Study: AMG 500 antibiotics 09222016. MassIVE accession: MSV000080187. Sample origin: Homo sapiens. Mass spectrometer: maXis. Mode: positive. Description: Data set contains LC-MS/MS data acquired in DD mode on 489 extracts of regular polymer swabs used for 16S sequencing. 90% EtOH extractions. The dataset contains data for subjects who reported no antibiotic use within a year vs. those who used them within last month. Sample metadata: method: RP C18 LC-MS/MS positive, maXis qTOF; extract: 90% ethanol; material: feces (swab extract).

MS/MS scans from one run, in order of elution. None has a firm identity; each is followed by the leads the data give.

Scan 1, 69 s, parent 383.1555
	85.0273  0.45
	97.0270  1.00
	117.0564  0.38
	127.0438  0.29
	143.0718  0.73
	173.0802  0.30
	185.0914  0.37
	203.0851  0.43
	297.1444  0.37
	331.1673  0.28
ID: Small ions: 173.0802 C8H13O4+.

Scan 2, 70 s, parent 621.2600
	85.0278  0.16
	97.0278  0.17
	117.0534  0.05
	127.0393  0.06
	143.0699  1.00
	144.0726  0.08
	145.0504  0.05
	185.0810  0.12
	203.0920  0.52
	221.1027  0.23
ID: Ion formula probably C24H45O18+. This scan alone may not settle the call. (p = 0.80)

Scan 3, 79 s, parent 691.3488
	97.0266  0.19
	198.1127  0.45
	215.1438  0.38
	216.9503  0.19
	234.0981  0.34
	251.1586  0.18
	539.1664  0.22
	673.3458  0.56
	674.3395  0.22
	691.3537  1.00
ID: Unknown.

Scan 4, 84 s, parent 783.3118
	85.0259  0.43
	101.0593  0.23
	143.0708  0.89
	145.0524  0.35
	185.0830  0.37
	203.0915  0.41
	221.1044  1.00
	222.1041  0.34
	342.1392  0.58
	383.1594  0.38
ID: Small ions: 101.0593 C5H9O2+.

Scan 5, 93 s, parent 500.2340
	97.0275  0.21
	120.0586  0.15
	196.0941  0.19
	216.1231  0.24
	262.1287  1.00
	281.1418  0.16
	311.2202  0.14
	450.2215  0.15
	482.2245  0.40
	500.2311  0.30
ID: Ion formula probably C20H38NO13+.

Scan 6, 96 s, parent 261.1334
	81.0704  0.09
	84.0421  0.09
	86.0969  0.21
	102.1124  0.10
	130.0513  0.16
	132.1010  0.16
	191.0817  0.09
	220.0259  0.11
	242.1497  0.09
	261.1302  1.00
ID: Mass differences fit C6H12O6 to 81.0704.

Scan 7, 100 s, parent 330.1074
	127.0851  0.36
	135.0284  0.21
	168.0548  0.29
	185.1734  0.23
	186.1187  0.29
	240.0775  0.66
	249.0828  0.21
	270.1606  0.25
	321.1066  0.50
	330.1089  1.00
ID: Mass differences fit C6H10O5 to 168.0548. Small ions: 168.0548 C10H6N3+.

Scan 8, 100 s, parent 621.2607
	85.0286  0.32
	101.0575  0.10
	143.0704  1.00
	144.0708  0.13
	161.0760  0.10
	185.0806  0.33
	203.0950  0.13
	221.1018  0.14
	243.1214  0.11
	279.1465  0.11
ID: Ion C24H45O18+, likely [M+H]+ of C24H44O18; structure open. (p = 0.73)

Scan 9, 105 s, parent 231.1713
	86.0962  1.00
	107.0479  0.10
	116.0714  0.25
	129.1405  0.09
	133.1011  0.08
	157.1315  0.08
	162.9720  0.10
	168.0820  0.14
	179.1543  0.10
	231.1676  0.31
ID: Ion C11H23N2O3+, likely [M+H]+ of C11H22N2O3; structure open. Class: Carboxylic acids and derivatives. This scan alone may not settle the call. (p = 0.76)

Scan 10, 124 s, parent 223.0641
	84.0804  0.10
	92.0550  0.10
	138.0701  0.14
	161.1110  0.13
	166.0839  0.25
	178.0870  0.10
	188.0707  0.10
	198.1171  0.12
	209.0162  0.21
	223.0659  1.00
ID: Small ions: 84.0804 C5H10N+. Commonly read as 84.0804 (lysine or pipecolate immonium), though other structures fit.

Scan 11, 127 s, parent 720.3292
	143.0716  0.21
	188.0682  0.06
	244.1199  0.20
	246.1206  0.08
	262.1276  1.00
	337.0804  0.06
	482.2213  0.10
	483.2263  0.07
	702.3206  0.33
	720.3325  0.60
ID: No confident match or formula.

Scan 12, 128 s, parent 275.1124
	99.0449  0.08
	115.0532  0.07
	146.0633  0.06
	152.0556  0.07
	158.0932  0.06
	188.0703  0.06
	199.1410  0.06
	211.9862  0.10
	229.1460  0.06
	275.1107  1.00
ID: No annotation.

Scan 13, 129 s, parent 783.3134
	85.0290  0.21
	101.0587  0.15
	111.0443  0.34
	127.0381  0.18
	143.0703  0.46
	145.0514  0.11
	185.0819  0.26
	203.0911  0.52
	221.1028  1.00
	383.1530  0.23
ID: Small ions: 143.0703 C7H11O3+.

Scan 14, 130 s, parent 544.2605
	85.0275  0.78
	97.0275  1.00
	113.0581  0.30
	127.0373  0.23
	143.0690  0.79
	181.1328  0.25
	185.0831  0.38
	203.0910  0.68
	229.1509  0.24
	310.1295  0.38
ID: Not annotated.

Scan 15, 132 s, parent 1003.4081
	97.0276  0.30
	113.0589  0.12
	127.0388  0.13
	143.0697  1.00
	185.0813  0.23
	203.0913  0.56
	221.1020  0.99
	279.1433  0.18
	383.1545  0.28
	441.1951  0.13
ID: Small ions: 143.0697 C7H11O3+, 127.0388 C6H7O3+.

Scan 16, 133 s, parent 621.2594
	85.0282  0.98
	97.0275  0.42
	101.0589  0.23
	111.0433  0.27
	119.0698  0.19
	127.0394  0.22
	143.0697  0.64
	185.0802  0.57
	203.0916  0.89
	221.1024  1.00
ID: Ion C24H45O18+, likely [M+H]+ of C24H44O18; structure open. Class: Organooxygen compounds. (p = 0.83)

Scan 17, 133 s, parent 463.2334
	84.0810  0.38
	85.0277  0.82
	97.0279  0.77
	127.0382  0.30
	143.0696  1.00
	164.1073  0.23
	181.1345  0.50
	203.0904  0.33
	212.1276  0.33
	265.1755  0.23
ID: Small ions: 143.0696 C7H11O3+, 127.0382 C6H7O3+, 97.0279 C5H5O2+, 84.0810 C5H10N+. Commonly read as 84.0810 (lysine or pipecolate immonium), though other structures fit.

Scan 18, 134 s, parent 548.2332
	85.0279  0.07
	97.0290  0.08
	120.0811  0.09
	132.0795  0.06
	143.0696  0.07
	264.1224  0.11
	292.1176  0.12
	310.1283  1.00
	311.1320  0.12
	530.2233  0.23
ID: Ion formula probably C24H38NO13+. (p = 0.62)

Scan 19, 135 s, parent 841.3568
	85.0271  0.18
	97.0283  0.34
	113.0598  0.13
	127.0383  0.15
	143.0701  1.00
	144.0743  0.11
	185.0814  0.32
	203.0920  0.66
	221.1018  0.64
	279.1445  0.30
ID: Small ions: 143.0701 C7H11O3+, 127.0383 C6H7O3+, 113.0598 C6H9O2+, 97.0283 C5H5O2+.

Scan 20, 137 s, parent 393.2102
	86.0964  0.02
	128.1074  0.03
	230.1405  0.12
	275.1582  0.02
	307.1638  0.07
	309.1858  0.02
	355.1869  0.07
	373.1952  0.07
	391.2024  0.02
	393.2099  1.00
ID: Small ions: 86.0964 C5H12N+. Commonly read as 86.0964 (leucine or isoleucine immonium), though other structures fit.

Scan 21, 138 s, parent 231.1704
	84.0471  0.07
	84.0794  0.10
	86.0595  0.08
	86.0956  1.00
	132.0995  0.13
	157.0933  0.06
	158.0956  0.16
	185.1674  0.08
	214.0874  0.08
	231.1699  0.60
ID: Ion C11H23N2O3+, likely [M+H]+ of C11H22N2O3; structure open. Class: Carboxylic acids and derivatives. (p = 0.86)

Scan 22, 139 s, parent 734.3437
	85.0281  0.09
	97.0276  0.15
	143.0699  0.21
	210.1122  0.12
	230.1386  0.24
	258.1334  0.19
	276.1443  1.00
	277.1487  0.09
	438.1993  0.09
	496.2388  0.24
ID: Ion formula probably C30H56NO19+. (p = 0.70)

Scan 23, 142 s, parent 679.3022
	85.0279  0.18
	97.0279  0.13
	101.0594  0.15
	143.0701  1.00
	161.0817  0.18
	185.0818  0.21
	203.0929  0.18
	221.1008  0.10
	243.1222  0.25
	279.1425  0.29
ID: Ion formula probably C27H51O19+. (p = 0.85)

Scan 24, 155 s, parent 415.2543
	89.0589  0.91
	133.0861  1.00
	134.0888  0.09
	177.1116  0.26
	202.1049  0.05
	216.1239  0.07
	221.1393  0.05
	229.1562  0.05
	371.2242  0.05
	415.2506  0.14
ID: Likely Nonaethylene glycol, OCCOCCOCCOCCOCCOCCOCCOCCOCCO (C18H38O10, [M+H]+). Class: Organooxygen compounds. This scan alone may not settle the call. (p = 0.85).
Candidates for C18H38O10 [M+H]+, with the chance of each: 85% Nonaethylene glycol, OCCOCCOCCOCCOCCOCCOCCOCCOCCO; 15% none of these

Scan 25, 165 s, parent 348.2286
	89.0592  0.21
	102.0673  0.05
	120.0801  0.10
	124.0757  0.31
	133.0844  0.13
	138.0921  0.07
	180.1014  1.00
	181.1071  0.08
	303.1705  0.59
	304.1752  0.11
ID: Mass differences fit C2H7N to 303.1705. Small ions: 124.0757 C7H10NO+, 120.0801 C8H10N+, 89.0592 C4H9O2+. Commonly read as 89.0592 (polyethylene glycol unit), though other structures fit.

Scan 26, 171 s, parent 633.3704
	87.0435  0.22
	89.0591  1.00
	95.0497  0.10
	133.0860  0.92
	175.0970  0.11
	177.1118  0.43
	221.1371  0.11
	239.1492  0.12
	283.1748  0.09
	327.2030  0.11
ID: Small ions: 133.0860 C6H13O3+, 89.0591 C4H9O2+, 87.0435 C4H7O2+. Commonly read as 133.0860 (polyethylene glycol unit), 89.0591 (polyethylene glycol unit), though other structures fit.

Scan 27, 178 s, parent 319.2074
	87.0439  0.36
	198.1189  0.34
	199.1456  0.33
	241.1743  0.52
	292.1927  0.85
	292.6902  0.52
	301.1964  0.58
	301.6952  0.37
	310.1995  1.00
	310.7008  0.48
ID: Mass differences fit H2O to 301.1964. Small ions: 87.0439 C4H7O2+.

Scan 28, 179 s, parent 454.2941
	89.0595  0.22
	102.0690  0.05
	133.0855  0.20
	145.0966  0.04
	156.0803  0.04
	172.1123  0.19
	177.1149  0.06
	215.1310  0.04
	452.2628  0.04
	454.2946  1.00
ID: Small ions: 156.0803 C11H10N+, 145.0966 C6H13N2O2+, 133.0855 C6H13O3+, 89.0595 C4H9O2+. Commonly read as 133.0855 (polyethylene glycol unit), 89.0595 (polyethylene glycol unit), though other structures fit.

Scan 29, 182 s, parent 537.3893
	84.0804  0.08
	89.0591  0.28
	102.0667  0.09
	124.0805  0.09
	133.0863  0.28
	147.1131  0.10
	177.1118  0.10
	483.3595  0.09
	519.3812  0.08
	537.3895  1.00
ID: [M+H]+ of C30H52N2O6; a weak lead is Lys-CA, CC(CCC(=O)NC(CCCCN)C(=O)O)C1CCC2C3C(O)CC4CC(O)CCC4(C)C3CC(O)C12C or something close to it. This scan alone may not settle the call. (p = 0.52)

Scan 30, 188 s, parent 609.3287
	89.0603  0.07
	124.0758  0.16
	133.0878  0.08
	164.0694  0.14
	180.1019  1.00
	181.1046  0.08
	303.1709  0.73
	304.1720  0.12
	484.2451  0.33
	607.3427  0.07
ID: Ion C33H45N4O7+, likely [M+H]+ of C33H44N4O7; structure open. Class: Tetrapyrroles and derivatives. (p = 0.83).
Candidates for C33H44N4O7 [M+H]+, with the chance of each: 30% CCC1=C(C)C(Cc2[nH]c(Cc3[nH]c(CC4NC(=O)C(C)=C4CCO)c(C)c3CCC(=O)O)c(CCC(=O)O)c2C)NC1=O; 4% CC=C1C(=O)NC(Cc2[nH]c(Cc3[nH]c(=CC4NC(=O)C(C)C4CC)c(=CO)c3CCC(=O)O)c(CCC(=O)O)c2C)C1C; 4% CCC1C(=O)NC(Cc2[nH]c(Cc3[nH]c(C=C4NC(=O)C(C)C4CC)c(C)c3CCC(=O)O)c(CCC(=O)O)c2C)C1=CO; 62% none of these

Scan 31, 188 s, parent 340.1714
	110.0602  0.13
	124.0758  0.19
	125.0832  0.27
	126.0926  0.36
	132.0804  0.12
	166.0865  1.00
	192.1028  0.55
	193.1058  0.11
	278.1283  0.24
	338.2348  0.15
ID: Small ions: 132.0804 C9H10N+, 124.0758 C7H10NO+, 110.0602 C6H8NO+.

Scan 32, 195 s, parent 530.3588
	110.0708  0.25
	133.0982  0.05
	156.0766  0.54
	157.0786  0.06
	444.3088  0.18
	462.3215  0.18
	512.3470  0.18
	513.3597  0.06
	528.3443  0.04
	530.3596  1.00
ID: Mass differences fit H2O to 512.3470. [M+H]+ of C30H47N3O5; a weak lead is His-CDCA, CC(CCC(=O)NC(Cc1cnc[nH]1)C(=O)O)C1CCC2C3C(O)CC4CC(O)CCC4(C)C3CCC12C or something close to it. Class: Steroids and steroid derivatives. (p = 0.56).
Candidates for C30H47N3O5 [M+H]+, with the chance of each: 7% CC(CCC(=O)O)C1CCC2C3C(O)CC4CC(NC(Cc5cnc[nH]5)C(=O)O)CCC4(C)C3CCC12C; 5% His-CDCA, CC(CCC(=O)NC(Cc1cnc[nH]1)C(=O)O)C1CCC2C3C(O)CC4CC(O)CCC4(C)C3CCC12C; 88% none of these

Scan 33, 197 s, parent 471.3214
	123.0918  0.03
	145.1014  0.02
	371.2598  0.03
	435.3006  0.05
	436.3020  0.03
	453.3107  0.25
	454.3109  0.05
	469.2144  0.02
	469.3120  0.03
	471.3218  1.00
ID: Ion formula probably C28H43N2O4+. (p = 0.58)

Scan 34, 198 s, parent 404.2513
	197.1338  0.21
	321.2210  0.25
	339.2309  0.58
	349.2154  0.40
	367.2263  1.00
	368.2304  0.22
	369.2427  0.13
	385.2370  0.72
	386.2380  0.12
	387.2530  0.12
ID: Ion formula probably C24H35O5+. What was isolated is the M+1 isotope of that ion. (p = 0.55)
